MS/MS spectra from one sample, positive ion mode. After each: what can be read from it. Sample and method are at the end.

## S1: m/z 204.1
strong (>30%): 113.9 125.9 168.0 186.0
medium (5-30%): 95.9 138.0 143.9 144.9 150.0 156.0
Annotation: Tentative composition C8H14NO5+. This spectrum alone may not be enough to confirm it. tR 1861 s. Collision energy 35.

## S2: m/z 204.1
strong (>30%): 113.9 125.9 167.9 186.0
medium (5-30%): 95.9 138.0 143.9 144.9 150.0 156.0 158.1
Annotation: Tentative composition C8H14NO5+. This spectrum alone may not be enough to confirm it. tR 1807 s. Collision energy 35.

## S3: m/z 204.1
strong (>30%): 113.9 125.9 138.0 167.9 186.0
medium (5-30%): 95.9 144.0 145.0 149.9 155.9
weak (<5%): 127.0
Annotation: Tentative composition C8H14NO5+. This spectrum alone may not be enough to confirm it. tR 1857 s. Collision energy 35.

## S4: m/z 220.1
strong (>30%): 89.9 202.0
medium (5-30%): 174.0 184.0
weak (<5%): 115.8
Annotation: Tentative composition C9H18NO5+. This spectrum alone may not be enough to confirm it. tR 1825 s. Collision energy 35.

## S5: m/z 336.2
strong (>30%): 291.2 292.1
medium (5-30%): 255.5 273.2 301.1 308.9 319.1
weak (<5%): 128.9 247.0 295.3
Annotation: Tentative composition C14H26NO8+. This spectrum alone may not be enough to confirm it. tR 1860 s. Collision energy 35.

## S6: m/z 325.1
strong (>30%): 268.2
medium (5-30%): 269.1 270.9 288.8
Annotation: Tentative composition C12H21O10+. This spectrum alone may not be enough to confirm it. tR 1821 s. Collision energy 35.

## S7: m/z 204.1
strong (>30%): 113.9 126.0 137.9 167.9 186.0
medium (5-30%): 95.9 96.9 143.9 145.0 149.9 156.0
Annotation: Tentative composition C8H14NO5+. This spectrum alone may not be enough to confirm it. tR 1829 s. Collision energy 35.

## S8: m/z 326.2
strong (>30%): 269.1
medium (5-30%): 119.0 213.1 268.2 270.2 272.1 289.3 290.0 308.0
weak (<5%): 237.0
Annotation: Tentative composition C13H28NO8+. This spectrum alone may not be enough to confirm it. tR 1817 s. Collision energy 35.

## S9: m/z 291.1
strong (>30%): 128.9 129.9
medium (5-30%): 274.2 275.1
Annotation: Tentative composition C12H19O8+. This spectrum alone may not be enough to confirm it. tR 1849 s. Collision energy 35.

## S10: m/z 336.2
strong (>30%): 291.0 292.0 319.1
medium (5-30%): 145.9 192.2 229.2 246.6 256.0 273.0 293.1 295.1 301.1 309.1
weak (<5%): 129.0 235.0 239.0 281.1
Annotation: Tentative composition C14H26NO8+. This spectrum alone may not be enough to confirm it. tR 1853 s. Collision energy 35.

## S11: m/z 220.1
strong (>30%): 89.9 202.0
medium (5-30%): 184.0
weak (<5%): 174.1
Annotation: Tentative composition C9H18NO5+. This spectrum alone may not be enough to confirm it. tR 1831 s. Collision energy 35.

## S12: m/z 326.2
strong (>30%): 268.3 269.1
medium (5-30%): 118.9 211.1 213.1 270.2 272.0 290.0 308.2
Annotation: Tentative composition C13H28NO8+. This spectrum alone may not be enough to confirm it. tR 1813 s. Collision energy 35.

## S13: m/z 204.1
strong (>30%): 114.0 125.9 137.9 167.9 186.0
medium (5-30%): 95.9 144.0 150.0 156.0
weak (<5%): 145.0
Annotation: Tentative composition C8H14NO5+. This spectrum alone may not be enough to confirm it. tR 1826 s. Collision energy 35.

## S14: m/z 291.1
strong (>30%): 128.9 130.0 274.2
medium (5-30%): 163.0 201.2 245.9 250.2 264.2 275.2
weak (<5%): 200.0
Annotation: Tentative composition C12H19O8+. This spectrum alone may not be enough to confirm it. tR 1843 s. Collision energy 35.

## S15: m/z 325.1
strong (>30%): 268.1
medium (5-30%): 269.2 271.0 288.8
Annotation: Tentative composition C12H21O10+. This spectrum alone may not be enough to confirm it. tR 1825 s. Collision energy 35.

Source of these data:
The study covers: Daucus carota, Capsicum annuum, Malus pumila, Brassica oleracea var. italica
Mass spectrometer: LTQ-FT (Thermo Fisher Scientific)
Run details: isolate: KDRI2022_SE62_KP015; tissue: fruit; organism: Fragaria x ananassa
Data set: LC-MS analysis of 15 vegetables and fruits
